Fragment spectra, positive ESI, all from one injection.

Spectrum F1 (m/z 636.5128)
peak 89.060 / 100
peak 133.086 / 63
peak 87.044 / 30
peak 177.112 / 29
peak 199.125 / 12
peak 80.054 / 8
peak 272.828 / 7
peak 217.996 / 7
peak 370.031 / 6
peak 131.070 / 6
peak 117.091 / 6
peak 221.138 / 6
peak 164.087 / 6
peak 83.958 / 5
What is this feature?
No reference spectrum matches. Formula: undetermined. By mass alone: 131.070 C6H11O3+, 117.091 C6H13O2+, 89.060 C4H9O2+, 87.044 C4H7O2+. Often a marker: 89.060 (polyethylene glycol unit); isomers are possible. Retention time: 1.5 min. CE 35.

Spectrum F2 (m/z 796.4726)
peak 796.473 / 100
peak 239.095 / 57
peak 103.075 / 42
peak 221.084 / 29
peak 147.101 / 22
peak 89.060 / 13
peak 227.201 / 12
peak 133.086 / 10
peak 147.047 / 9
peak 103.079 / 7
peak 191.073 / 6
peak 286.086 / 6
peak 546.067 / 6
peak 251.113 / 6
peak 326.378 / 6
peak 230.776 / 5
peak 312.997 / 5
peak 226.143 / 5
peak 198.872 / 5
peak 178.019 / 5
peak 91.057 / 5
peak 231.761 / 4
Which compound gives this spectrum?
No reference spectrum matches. Formula: undetermined. By mass alone: 147.101 C7H15O3+, 103.075 C5H11O2+, 89.060 C4H9O2+. Often a marker: 89.060 (polyethylene glycol unit); isomers are possible. Retention time: 2.2 min. CE 35.

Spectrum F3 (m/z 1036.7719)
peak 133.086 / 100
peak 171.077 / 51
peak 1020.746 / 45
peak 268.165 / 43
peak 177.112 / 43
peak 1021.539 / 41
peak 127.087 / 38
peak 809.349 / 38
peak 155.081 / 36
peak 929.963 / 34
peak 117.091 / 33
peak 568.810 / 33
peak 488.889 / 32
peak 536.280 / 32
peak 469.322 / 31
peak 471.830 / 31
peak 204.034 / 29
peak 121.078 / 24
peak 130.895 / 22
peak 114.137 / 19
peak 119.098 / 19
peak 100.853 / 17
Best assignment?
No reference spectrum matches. Formula: undetermined. By mass alone: 155.081 C7H11N2O2+, 127.087 C6H11N2O+, 117.091 C6H13O2+. Retention time: 1.5 min. CE 35.

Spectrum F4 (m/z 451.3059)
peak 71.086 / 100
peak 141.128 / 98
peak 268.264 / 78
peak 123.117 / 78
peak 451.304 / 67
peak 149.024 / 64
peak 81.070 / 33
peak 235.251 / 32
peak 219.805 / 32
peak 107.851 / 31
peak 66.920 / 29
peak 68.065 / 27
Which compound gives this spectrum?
Best ion formula, uncertain: C26H43O6+. (p = 0.50). Retention time: 2.2 min. CE 35.
Structure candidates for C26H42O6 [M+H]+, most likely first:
6% CC(C)CCCCCCOC(=O)c1ccccc1C(=O)OCC(O)CCCCC(C)(C)O (in silico)
4% 2-[1,1-bis(2-ethylhexoxy)ethoxycarbonyl]benzoic acid, CCCCC(CC)COC(C)(OCC(CC)CCCC)OC(=O)c1ccccc1C(=O)O
3% 2-(1,1-dioctoxyethoxycarbonyl)benzoic acid, CCCCCCCCOC(C)(OCCCCCCCC)OC(=O)c1ccccc1C(=O)O
87% none of these
Assigned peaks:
451.304 C26H43O6+ precursor
149.024 C8H5O3+
141.128 C9H17O+
123.117 C9H15+
81.070 C6H9+
71.086 C5H11+

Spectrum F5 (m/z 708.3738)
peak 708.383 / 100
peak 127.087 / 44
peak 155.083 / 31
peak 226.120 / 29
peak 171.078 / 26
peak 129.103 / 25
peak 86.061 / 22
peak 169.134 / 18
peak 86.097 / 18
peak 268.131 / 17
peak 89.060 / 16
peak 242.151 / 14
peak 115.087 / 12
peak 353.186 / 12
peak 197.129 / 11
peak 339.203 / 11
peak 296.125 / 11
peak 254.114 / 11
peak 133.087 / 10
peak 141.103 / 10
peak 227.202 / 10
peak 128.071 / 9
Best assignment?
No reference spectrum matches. Formula: undetermined. By mass alone: 141.103 C7H13N2O+, 128.071 C6H10NO2+, 115.087 C5H11N2O+, 89.060 C4H9O2+, 86.097 C5H12N+, 86.061 C4H8NO+. Often a marker: 89.060 (polyethylene glycol unit), 86.097 (leucine or isoleucine immonium); isomers are possible. Retention time: 1.6 min. CE 35.

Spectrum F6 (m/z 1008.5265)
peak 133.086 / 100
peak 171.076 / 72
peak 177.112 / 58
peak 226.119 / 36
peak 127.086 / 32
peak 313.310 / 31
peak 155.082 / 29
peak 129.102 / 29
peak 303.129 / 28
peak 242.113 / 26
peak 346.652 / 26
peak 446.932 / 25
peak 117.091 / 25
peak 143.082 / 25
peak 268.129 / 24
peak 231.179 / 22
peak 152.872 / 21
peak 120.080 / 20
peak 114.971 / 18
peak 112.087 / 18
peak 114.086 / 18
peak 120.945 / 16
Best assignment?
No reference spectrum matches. Formula: undetermined. By mass alone: 171.076 C7H11N2O3+, 143.082 C6H11N2O2+, 129.102 C6H13N2O+, 127.086 C6H11N2O+, 120.080 C8H10N+, 112.087 C5H10N3+. Often a marker: 120.080 (phenylalanine immonium); isomers are possible. Retention time: 1.5 min. CE 35.

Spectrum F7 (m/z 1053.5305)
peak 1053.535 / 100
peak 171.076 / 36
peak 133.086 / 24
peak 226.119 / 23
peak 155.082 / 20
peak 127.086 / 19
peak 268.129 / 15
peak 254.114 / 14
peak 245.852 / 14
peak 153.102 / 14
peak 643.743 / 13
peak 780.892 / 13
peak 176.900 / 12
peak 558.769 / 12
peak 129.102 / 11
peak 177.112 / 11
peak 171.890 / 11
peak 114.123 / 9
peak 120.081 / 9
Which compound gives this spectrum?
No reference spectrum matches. Formula: undetermined. By mass alone: 171.076 C7H11N2O3+, 153.102 C8H13N2O+, 129.102 C6H13N2O+, 127.086 C6H11N2O+, 120.081 C8H10N+. Often a marker: 120.081 (phenylalanine immonium); isomers are possible. Retention time: 1.5 min. CE 35.

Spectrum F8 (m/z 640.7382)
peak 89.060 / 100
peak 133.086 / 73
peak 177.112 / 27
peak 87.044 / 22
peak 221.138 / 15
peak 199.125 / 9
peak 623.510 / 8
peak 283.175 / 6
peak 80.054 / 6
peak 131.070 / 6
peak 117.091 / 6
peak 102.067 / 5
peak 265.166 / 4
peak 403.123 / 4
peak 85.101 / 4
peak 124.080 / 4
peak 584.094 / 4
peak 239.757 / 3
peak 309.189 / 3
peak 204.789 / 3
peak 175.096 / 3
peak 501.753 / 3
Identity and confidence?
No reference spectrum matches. Formula: undetermined. By mass alone: 117.091 C6H13O2+, 89.060 C4H9O2+, 87.044 C4H7O2+. Often a marker: 89.060 (polyethylene glycol unit); isomers are possible. The spectrum may be mixed. Retention time: 1.5 min. CE 35.

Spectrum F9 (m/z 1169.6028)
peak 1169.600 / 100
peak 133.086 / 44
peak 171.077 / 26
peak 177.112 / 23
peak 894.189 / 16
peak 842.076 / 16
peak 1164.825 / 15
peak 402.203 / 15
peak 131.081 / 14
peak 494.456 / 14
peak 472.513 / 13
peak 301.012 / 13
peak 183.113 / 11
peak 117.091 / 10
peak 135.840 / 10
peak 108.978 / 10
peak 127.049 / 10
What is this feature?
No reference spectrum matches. Formula: undetermined. By mass alone: 131.081 C5H11N2O2+, 127.049 C5H7N2O2+, 117.091 C6H13O2+. Retention time: 1.5 min. CE 35.

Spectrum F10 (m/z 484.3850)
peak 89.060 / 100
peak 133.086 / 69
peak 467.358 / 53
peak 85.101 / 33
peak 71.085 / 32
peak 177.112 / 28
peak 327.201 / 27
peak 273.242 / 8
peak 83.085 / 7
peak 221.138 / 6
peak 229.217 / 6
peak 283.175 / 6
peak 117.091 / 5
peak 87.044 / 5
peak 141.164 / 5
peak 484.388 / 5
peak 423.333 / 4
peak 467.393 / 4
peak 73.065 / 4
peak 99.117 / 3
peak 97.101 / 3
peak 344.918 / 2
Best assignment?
Tentatively CCCCCCCCCCOCCOCCOCCOCCOCCOCCOCCO or a related isomer (C24H50O8, [M+NH4]+). (p = 0.66). Retention time: 2.1 min. CE 35.
Structure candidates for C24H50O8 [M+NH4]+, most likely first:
66% CCCCCCCCCCOCCOCCOCCOCCOCCOCCOCCO
34% none of these
Assigned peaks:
484.388 C24H54NO8+ precursor
467.358 C24H51O8+ (NH3 lost)
423.333 C22H47O7+ (C2H7NO lost)
327.201 C14H31O8+
283.175 C12H27O7+
229.217 C14H29O2+
221.138 C10H21O5+
177.112 C8H17O4+
141.164 C10H21+
117.091 C6H13O2+
89.060 C4H9O2+
87.044 C4H7O2+
85.101 C6H13+
83.085 C6H11+
71.085 C5H11+

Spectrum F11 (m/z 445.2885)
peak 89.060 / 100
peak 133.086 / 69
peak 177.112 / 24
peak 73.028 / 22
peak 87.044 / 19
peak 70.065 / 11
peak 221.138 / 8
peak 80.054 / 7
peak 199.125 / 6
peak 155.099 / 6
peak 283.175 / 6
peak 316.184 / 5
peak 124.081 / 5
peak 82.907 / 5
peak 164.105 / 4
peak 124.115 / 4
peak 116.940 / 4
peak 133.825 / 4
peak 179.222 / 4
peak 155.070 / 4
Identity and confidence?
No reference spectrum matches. Formula: undetermined. By mass alone: 89.060 C4H9O2+, 87.044 C4H7O2+, 73.028 C3H5O2+, 70.065 C4H8N+. Often a marker: 89.060 (polyethylene glycol unit); isomers are possible. Retention time: 1.6 min. CE 35.

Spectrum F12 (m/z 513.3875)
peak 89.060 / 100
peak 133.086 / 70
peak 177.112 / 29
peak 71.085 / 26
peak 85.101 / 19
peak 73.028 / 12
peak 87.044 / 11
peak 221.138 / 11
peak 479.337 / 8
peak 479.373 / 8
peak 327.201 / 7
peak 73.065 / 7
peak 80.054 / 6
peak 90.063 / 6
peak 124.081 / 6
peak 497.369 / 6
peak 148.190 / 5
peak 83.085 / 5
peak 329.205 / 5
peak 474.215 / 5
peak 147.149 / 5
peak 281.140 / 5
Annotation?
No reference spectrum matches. Formula: undetermined. By mass alone: 89.060 C4H9O2+, 87.044 C4H7O2+, 85.101 C6H13+, 73.065 C4H9O+, 73.028 C3H5O2+, 71.085 C5H11+. Often a marker: 89.060 (polyethylene glycol unit); isomers are possible. Retention time: 2.1 min. CE 35.

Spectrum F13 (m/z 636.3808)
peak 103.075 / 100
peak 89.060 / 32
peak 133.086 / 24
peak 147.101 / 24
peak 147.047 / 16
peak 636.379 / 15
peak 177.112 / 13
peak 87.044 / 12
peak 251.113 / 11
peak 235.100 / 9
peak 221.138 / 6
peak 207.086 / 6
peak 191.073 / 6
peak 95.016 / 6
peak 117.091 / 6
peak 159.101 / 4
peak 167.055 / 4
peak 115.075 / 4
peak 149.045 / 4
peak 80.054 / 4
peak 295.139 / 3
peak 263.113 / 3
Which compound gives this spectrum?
Best ion formula, uncertain: C27H58NO15+. This spectrum alone may not be enough to confirm it. (p = 0.73). Retention time: 1.8 min. CE 35.
Structure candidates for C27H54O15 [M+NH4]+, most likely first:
8% O=C(O)CCOCCOCCOCCOCCOCCOCCOCCOCCOCCOCCOCCOCCO
8% COC(=O)COCCOCCOCCOCCOCCOCCOCCOCCOCCOCCOCCOCCO
84% none of these
Assigned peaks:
636.379 C27H58NO15+ precursor
251.113 C10H19O7+
221.138 C10H21O5+
207.086 C8H15O6+
177.112 C8H17O4+
167.055 C5H11O6+
159.101 C8H15O3+
147.101 C7H15O3+
117.091 C6H13O2+
115.075 C6H11O2+
103.075 C5H11O2+
89.060 C4H9O2+
87.044 C4H7O2+

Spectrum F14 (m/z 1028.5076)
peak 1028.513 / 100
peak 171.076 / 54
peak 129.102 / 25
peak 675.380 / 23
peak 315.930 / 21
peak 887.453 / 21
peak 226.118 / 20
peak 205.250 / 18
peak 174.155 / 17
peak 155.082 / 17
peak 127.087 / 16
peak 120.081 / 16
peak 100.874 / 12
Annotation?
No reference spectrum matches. Formula: undetermined. By mass alone: 171.076 C7H11N2O3+, 129.102 C6H13N2O+, 127.087 C6H11N2O+, 120.081 C8H10N+. Often a marker: 120.081 (phenylalanine immonium); isomers are possible. The spectrum may be mixed. Retention time: 1.5 min. CE 35.

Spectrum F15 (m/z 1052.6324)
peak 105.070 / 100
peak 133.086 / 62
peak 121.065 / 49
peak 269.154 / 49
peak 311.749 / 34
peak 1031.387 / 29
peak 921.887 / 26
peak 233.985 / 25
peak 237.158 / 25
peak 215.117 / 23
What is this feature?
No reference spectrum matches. Formula: undetermined. By mass alone: 121.065 C8H9O+, 105.070 C8H9+. Retention time: 1.7 min. CE 35.

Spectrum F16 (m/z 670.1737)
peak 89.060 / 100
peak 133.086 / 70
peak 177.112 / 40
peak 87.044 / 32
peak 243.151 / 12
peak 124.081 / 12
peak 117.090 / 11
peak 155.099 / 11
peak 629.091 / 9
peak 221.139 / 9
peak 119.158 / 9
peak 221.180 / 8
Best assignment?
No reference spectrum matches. Formula: undetermined. By mass alone: 89.060 C4H9O2+, 87.044 C4H7O2+. Often a marker: 89.060 (polyethylene glycol unit); isomers are possible. Retention time: 1.5 min. CE 35.

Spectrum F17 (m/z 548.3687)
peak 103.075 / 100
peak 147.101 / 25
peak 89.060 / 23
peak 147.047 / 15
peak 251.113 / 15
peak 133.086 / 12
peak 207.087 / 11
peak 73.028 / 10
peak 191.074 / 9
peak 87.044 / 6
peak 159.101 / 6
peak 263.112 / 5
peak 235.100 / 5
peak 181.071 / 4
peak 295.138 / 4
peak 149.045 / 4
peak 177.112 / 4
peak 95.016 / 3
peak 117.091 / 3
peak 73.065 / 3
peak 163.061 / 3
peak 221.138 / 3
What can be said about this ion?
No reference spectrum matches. Formula: undetermined. By mass alone: 159.101 C8H15O3+, 147.101 C7H15O3+, 103.075 C5H11O2+, 89.060 C4H9O2+, 87.044 C4H7O2+, 73.028 C3H5O2+. Often a marker: 89.060 (polyethylene glycol unit); isomers are possible. Retention time: 1.8 min. CE 35.

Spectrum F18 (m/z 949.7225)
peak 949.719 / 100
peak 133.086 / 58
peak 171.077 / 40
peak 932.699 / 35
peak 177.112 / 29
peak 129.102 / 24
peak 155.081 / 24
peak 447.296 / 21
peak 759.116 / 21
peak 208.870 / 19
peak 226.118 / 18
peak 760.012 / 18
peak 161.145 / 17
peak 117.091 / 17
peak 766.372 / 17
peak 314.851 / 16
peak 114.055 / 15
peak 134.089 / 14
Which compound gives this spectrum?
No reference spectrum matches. Formula: undetermined. By mass alone: 129.102 C6H13N2O+, 114.055 C5H8NO2+. Retention time: 1.5 min. CE 35.

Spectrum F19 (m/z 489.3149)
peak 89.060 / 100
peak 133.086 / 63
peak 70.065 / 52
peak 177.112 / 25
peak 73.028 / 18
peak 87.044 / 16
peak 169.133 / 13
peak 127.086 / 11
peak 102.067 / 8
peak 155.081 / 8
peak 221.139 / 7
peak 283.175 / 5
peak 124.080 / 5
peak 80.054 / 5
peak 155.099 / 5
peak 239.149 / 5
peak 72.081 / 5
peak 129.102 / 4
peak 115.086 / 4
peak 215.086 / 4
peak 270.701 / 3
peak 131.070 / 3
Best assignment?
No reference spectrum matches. Formula: undetermined. By mass alone: 169.133 C9H17N2O+, 155.081 C7H11N2O2+, 127.086 C6H11N2O+, 89.060 C4H9O2+, 87.044 C4H7O2+, 73.028 C3H5O2+, 70.065 C4H8N+. Often a marker: 89.060 (polyethylene glycol unit), 70.065 (proline immonium); isomers are possible. Retention time: 1.6 min. CE 35.

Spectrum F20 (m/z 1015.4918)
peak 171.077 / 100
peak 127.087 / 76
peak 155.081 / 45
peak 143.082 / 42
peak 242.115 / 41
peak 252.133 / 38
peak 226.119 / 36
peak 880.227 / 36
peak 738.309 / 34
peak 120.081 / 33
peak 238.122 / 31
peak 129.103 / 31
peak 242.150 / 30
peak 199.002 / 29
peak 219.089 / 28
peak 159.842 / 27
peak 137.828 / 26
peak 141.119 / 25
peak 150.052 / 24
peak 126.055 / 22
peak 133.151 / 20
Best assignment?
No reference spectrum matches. Formula: undetermined. By mass alone: 155.081 C7H11N2O2+, 129.103 C6H13N2O+, 127.087 C6H11N2O+, 126.055 C6H8NO2+, 120.081 C8H10N+. Often a marker: 120.081 (phenylalanine immonium); isomers are possible. Retention time: 1.5 min. CE 35.

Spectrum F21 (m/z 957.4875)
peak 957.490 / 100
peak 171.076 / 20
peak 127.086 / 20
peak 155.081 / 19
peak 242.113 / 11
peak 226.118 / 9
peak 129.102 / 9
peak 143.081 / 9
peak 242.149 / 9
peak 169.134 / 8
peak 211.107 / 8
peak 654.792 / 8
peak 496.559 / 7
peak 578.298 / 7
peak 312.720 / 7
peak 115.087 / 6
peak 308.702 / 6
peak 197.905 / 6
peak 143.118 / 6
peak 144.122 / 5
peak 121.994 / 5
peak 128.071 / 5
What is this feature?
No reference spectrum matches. Formula: undetermined. By mass alone: 171.076 C7H11N2O3+, 169.134 C9H17N2O+, 155.081 C7H11N2O2+, 143.118 C7H15N2O+, 143.081 C6H11N2O2+, 129.102 C6H13N2O+, 128.071 C6H10NO2+, 127.086 C6H11N2O+, 115.087 C5H11N2O+. Retention time: 1.5 min. CE 35.

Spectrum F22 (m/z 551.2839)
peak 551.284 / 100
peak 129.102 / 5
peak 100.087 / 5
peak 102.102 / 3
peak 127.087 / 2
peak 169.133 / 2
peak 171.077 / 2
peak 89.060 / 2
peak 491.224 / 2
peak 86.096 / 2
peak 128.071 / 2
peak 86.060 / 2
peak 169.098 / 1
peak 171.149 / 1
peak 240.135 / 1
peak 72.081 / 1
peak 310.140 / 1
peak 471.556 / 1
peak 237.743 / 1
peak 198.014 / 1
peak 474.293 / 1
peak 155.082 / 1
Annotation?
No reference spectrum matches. Formula candidates: C23H44N4O9P+, score 0.17. By mass alone: 171.149 C9H19N2O+, 169.133 C9H17N2O+, 129.102 C6H13N2O+, 128.071 C6H10NO2+, 127.087 C6H11N2O+, 102.102 C4H12N3+, 100.087 C4H10N3+, 89.060 C4H9O2+, 86.096 C5H12N+, 86.060 C4H8NO+, 72.081 C4H10N+. Often a marker: 89.060 (polyethylene glycol unit), 86.096 (leucine or isoleucine immonium); isomers are possible. Retention time: 1.7 min. CE 35.

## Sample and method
Organism or sample type: Homo sapiens
MS platform: Obitrap ID-X Tribrid
Sample: clinical group: deceased body donor; time: 2-10 days (fresh, pre-placement); decomposition stage: Fresh; method: reversed-phase C18, positive ESI, lipidomics; material: tibial bone
Study: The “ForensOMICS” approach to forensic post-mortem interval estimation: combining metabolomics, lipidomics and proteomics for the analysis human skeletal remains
